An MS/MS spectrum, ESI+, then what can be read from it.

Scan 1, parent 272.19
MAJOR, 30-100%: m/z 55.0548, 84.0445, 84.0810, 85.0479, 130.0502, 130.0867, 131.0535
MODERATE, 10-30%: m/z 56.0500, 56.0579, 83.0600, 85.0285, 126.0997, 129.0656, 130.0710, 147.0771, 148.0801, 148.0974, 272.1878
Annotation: By mass alone: 84.0810 C5H10N+, 83.0600 C4H7N2+, 56.0500 C3H6N+. Commonly read as 84.0810 (lysine or pipecolate immonium), though other structures fit. Observed at 4.1 min.

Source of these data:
Sample origin: Homo sapiens
MS platform: Q Exactive
This injection: method: pHILIC, Q Exactive, positive mode MS/MS; extract: chloroform/methanol/water (1:3:1); smoking: ExSmoker; clinical group: resistant hypertension patients; material: urine
Data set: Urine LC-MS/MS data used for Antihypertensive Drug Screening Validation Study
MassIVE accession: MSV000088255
